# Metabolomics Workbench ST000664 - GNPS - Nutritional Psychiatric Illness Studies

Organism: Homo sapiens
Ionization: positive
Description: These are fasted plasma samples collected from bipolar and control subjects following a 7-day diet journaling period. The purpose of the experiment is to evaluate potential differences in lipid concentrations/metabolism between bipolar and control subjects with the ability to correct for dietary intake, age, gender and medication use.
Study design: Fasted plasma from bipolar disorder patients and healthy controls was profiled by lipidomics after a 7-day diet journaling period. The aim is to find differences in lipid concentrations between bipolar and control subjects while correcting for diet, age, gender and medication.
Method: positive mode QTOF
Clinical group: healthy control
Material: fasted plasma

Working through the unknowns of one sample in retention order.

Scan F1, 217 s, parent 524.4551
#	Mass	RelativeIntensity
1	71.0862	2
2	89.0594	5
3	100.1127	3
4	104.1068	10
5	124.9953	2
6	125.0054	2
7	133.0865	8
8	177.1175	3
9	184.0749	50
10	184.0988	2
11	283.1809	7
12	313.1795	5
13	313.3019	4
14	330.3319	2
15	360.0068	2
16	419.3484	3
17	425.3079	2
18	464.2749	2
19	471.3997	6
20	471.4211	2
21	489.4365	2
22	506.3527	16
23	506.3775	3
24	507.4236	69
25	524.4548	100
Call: Fragments with one fitting formula: 133.0865 C6H13O3+, 104.1068 C5H14NO+, 89.0594 C4H9O2+. Formula: undetermined. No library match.

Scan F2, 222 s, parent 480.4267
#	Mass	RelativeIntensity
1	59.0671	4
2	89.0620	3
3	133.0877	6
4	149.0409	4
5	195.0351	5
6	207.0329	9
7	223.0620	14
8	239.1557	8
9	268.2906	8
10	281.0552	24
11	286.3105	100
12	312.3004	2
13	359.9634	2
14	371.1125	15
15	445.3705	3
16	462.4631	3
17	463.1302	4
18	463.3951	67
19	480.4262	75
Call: The ion is C26H58NO6+. This scan alone may not settle the call.

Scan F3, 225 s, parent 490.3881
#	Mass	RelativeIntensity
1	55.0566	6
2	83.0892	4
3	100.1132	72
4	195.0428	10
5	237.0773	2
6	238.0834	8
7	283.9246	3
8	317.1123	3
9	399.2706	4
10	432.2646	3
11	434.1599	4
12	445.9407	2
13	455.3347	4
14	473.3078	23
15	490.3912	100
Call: Tentative composition C30H52NO4+. This scan alone may not settle the call. Confidence 0.88.
Peak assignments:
  100.1132 C6H14N+
  490.3912 C30H52NO4+ precursor

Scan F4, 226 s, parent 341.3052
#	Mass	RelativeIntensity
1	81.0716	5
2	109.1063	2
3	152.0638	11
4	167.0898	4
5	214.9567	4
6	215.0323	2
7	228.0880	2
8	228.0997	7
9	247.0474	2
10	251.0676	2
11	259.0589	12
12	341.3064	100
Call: Tentative composition C21H41O3+. The call may need more than this one scan.

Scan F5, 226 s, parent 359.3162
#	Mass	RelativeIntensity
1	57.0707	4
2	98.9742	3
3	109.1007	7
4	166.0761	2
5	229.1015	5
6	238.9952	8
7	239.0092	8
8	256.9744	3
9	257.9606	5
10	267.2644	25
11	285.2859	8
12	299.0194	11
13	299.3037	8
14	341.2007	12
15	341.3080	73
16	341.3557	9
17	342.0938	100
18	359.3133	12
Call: The ion is C21H43O4+. This scan alone may not settle the call.

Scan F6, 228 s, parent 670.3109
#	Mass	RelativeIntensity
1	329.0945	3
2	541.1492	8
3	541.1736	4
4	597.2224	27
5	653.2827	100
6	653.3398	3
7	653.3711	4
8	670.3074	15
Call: Tentative formulas, best first: C36H45N3NaO8+ (83% of fragment height). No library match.

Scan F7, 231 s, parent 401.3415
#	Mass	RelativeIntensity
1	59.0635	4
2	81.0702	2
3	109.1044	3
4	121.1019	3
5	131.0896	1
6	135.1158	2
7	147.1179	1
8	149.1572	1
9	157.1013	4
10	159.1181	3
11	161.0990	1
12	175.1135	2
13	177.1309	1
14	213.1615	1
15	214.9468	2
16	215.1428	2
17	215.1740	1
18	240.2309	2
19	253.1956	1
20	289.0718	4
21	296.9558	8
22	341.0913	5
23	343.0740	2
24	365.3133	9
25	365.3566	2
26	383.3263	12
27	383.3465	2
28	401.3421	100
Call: The ion is C27H45O2+.

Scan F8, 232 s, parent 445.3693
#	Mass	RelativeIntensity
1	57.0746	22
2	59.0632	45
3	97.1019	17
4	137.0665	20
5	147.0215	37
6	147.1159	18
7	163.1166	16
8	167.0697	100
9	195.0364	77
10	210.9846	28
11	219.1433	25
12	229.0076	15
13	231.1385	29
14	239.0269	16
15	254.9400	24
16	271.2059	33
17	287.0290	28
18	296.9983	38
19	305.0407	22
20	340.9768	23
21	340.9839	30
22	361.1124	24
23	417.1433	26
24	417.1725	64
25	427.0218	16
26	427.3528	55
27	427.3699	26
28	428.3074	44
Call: Tentative composition C29H49O3+. This scan alone may not settle the call.

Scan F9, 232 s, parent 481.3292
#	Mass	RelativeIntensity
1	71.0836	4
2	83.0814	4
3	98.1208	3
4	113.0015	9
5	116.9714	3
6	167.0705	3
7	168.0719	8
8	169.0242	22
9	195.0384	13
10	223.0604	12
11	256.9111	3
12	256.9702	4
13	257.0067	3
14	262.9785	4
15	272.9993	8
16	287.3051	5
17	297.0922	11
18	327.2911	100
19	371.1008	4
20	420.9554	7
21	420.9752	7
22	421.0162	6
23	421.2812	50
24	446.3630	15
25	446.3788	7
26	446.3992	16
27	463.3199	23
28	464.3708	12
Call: Precursor loses H2O to 463.3199. Fragments with one fitting formula: 169.0242 C6H5N2O4+. Tentative formulas, best first: C26H45N2O6+ (44% of fragment height). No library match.

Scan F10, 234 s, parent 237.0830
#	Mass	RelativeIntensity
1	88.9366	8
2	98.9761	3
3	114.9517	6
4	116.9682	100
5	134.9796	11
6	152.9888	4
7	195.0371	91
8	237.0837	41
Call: Reads as calcium adduct ion (CaC8H21O3S+). Confidence 0.93.

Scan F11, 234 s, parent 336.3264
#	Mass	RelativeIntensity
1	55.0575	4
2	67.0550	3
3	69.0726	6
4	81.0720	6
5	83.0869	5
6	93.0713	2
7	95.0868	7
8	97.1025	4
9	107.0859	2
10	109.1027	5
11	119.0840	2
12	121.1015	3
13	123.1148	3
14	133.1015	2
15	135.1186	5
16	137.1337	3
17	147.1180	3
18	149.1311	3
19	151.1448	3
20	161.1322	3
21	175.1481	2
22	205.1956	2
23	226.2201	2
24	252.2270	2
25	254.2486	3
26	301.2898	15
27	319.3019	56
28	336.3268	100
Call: The ion is C22H42NO+. This scan alone may not settle the call. Confidence 0.96.
Peak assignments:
  67.0550 C5H7+
  121.1015 C9H13+
  137.1337 C10H17+
  147.1180 C11H15+
  161.1322 C12H17+
  205.1956 C15H25+
  254.2486 C16H32NO+ (loss of C6H10)
  301.2898 C22H37+ (loss of H2O + NH3)
  319.3019 C22H39O+ (loss of NH3)
  336.3268 C22H42NO+ precursor

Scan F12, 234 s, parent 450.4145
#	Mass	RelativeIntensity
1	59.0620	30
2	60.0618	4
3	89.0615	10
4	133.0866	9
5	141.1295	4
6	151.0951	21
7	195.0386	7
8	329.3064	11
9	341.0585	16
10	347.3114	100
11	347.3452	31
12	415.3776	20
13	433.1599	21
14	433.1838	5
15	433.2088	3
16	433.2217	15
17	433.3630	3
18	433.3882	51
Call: Tentative composition C25H56NO5+. This scan alone may not settle the call. Much of the strong signal is not assigned to this ion.

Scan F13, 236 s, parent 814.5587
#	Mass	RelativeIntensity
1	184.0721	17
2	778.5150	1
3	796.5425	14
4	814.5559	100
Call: Tentative composition C44H81NO10P+.

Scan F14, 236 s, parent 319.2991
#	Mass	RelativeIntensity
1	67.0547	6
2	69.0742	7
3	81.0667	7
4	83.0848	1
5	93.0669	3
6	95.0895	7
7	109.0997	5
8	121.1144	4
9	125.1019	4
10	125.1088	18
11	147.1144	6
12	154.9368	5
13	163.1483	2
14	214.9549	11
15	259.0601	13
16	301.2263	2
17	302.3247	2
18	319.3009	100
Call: Tentative composition C22H39O+. This scan alone may not settle the call.

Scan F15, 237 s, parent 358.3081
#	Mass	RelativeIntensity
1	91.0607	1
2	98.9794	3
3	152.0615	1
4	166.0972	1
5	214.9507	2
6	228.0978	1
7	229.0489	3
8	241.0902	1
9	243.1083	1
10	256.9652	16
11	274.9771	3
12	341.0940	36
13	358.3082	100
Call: The ion is C22H41NNaO+. This ion alone may not settle the call.

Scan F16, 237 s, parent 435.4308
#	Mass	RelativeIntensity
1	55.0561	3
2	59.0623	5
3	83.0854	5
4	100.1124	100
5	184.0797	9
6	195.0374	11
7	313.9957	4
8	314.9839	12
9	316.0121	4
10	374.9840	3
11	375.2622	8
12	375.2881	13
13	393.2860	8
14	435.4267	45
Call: Fragments with one fitting formula: 100.1124 C6H14N+, 83.0854 C6H11+. Tentative formulas, best first: C28H55N2O+ (28% of fragment height). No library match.

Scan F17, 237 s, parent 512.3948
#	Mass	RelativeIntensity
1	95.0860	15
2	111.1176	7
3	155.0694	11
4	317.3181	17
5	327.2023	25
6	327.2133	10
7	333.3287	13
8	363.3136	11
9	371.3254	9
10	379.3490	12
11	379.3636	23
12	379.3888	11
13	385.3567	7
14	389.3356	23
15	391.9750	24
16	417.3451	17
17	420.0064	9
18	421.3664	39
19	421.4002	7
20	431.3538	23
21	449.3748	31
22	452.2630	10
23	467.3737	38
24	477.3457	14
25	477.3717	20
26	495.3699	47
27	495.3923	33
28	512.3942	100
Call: The ion is C29H54NO6+. This scan alone may not settle the call.

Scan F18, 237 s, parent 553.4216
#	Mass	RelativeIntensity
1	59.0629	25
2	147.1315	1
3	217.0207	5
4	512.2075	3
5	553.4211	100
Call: Tentative composition C31H57N2O6+. This ion alone may not settle the call.

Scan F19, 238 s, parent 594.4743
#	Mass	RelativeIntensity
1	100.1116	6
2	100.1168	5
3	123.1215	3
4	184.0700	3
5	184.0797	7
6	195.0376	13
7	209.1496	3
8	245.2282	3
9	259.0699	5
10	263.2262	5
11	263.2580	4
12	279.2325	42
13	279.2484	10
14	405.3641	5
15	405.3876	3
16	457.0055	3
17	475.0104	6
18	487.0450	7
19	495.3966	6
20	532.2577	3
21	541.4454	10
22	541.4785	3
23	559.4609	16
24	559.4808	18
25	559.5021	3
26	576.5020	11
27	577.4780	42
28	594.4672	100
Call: Fragments with one fitting formula: 100.1116 C6H14N+. Formula: undetermined. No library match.
